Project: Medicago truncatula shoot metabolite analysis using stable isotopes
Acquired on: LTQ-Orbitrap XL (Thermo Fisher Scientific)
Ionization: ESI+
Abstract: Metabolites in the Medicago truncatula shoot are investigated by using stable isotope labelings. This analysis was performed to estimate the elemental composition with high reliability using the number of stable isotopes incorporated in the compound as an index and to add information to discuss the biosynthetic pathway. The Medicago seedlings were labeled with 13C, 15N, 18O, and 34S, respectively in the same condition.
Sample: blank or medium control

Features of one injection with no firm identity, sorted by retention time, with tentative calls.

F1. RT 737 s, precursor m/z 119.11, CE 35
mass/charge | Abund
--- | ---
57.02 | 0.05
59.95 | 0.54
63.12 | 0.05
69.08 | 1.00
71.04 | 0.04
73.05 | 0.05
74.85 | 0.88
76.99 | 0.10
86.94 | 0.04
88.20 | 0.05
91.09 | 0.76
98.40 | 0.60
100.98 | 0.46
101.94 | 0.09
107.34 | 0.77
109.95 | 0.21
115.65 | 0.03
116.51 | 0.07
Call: Tentative composition C6H15O2+. The call may need more than this one scan.

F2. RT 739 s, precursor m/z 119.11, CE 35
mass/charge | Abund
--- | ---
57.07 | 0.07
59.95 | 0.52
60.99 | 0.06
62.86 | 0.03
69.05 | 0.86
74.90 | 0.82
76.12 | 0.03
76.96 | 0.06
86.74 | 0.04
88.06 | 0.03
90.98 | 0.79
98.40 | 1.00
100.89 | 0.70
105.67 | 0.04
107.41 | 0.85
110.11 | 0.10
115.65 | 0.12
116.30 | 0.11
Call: Tentative composition C6H15O2+. The call may need more than this one scan.

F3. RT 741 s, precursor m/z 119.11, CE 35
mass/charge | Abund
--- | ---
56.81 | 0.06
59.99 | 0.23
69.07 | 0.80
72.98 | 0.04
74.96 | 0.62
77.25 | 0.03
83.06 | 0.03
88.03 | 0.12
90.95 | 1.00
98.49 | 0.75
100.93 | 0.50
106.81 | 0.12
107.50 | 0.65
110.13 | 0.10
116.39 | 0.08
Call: Tentative composition C6H15O2+. The call may need more than this one scan.

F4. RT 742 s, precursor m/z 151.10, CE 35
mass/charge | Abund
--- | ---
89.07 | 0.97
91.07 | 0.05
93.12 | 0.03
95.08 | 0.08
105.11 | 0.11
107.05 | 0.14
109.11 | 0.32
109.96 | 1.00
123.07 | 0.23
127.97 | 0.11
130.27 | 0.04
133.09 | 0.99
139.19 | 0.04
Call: Tentative composition C6H15O4+. The call may need more than this one scan.

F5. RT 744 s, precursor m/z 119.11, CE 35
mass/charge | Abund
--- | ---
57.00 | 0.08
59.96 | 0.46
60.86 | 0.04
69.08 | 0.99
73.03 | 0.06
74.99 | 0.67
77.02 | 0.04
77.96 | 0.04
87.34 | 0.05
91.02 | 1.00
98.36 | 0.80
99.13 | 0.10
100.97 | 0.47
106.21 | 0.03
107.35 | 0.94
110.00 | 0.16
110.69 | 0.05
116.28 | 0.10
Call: Tentative composition C6H15O2+. The call may need more than this one scan.

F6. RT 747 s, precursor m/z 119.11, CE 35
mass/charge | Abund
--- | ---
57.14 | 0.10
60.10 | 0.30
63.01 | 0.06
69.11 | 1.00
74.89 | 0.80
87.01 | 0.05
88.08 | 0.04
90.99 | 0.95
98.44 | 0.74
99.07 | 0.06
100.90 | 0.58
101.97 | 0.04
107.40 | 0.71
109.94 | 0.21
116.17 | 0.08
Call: Tentative composition C6H15O2+. The call may need more than this one scan.

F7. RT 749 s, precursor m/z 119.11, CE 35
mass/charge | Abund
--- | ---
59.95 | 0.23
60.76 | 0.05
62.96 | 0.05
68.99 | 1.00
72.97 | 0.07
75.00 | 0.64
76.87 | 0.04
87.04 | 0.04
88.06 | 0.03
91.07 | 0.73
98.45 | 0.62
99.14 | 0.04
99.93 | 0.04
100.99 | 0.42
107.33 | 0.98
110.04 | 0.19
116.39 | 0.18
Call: Tentative composition C6H15O2+. The call may need more than this one scan.

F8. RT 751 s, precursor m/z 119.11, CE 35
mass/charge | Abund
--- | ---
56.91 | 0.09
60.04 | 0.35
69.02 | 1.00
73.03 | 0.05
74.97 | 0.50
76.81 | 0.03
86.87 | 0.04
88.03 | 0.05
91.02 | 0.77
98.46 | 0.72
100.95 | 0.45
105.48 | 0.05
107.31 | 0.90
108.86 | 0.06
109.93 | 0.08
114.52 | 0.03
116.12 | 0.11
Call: Tentative composition C6H15O2+. The call may need more than this one scan.

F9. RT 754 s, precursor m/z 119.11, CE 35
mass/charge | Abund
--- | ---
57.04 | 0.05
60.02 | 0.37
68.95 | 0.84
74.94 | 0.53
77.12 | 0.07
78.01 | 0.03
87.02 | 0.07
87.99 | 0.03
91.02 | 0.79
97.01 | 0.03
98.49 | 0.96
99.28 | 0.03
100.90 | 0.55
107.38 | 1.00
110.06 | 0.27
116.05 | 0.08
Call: Tentative composition C6H15O2+. The call may need more than this one scan.

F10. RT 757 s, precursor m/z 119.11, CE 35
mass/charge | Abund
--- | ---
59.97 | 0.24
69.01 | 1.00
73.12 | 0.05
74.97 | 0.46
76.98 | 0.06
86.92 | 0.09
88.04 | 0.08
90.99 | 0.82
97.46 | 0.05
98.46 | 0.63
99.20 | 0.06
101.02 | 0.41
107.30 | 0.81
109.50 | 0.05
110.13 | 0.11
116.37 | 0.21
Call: Tentative composition C6H15O2+. The call may need more than this one scan.

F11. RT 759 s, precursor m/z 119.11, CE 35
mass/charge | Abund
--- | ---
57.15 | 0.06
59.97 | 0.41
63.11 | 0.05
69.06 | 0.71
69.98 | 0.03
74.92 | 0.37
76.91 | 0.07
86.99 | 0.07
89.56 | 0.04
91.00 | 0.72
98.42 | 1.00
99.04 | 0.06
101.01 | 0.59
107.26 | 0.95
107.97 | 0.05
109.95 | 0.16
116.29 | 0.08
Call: Tentative composition C6H15O2+. The call may need more than this one scan.

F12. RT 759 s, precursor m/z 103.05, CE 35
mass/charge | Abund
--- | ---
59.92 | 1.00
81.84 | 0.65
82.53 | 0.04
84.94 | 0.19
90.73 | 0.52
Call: Tentative composition C3H7N2O2+. The call may need more than this one scan.

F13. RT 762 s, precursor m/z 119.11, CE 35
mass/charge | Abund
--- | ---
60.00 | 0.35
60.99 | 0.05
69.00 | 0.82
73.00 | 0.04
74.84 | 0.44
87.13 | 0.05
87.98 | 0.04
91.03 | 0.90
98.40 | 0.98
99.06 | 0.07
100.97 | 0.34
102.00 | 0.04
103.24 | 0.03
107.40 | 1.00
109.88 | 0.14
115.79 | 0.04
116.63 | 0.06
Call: Tentative composition C6H15O2+. The call may need more than this one scan.

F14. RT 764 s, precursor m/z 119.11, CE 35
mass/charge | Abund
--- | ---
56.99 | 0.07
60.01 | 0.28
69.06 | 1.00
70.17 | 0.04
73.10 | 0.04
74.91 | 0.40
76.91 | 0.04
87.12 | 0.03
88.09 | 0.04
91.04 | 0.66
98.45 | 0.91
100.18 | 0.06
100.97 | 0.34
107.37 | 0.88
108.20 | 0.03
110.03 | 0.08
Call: Tentative composition C6H15O2+. The call may need more than this one scan.

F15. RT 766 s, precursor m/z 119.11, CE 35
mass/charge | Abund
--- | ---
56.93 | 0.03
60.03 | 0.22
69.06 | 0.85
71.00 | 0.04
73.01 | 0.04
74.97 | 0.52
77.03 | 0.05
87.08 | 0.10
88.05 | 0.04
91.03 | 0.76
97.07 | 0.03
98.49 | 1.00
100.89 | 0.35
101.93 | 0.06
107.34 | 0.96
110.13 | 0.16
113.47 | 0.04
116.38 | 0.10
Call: Tentative composition C6H15O2+. The call may need more than this one scan.

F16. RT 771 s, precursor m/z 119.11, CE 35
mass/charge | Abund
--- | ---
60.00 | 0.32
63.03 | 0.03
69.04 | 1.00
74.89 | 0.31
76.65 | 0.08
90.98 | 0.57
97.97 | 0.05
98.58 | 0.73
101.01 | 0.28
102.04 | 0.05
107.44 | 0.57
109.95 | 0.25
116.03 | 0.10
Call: Tentative composition C6H15O2+. The call may need more than this one scan.

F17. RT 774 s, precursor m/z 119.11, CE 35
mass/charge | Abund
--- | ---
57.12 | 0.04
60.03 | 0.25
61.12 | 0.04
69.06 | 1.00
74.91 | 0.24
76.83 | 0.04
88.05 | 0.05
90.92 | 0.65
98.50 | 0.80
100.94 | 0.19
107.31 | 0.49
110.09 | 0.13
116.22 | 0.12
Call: Tentative composition C6H15O2+. The call may need more than this one scan.

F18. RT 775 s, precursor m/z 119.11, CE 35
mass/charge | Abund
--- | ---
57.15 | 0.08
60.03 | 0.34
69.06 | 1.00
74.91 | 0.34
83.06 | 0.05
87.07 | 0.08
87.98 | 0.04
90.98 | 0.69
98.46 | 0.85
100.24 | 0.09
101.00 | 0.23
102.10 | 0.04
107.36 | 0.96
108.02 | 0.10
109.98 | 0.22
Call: Tentative composition C6H15O2+. The call may need more than this one scan.

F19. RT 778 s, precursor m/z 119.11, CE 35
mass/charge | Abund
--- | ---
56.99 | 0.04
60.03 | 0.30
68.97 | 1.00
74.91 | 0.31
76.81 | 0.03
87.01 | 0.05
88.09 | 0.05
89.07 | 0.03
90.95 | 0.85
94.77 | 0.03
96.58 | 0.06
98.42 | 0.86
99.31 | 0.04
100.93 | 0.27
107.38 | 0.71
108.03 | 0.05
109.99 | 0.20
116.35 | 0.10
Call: Tentative composition C6H15O2+. The call may need more than this one scan.

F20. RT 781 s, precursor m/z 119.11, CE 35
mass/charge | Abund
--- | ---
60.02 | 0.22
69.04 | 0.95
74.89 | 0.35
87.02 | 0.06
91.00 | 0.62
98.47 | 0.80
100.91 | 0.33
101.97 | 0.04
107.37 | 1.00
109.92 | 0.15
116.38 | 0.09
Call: Tentative composition C6H15O2+. The call may need more than this one scan.

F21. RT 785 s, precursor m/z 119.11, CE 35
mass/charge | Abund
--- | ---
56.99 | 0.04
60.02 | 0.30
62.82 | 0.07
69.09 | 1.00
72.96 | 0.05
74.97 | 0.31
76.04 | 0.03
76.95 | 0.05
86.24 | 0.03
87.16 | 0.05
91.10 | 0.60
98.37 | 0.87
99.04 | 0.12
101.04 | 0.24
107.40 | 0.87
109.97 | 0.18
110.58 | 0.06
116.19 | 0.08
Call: Tentative composition C6H15O2+. The call may need more than this one scan.

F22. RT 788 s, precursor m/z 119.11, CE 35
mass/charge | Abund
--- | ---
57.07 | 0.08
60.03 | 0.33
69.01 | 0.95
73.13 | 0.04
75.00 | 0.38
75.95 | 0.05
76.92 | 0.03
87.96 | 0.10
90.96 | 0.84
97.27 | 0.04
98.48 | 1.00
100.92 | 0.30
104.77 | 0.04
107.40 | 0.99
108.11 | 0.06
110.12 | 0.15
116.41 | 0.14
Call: Tentative composition C6H15O2+. The call may need more than this one scan.

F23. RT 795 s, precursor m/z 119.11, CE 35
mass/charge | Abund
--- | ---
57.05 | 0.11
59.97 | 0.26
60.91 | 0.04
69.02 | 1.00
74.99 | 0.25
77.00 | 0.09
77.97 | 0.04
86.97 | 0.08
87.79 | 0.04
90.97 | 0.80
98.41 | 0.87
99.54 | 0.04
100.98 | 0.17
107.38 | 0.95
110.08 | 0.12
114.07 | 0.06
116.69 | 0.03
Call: Tentative composition C6H15O2+. The call may need more than this one scan.

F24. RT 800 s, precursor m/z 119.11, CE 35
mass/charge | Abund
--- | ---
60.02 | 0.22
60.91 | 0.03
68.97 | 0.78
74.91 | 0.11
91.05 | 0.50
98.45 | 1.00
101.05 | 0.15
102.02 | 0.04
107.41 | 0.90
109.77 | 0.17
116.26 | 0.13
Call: Tentative composition C6H15O2+. The call may need more than this one scan.

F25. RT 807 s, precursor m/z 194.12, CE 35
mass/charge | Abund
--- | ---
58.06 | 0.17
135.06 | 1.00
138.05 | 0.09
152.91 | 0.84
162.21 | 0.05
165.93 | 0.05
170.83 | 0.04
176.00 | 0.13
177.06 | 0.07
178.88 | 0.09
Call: Tentative composition C11H16NO2+. The call may need more than this one scan.
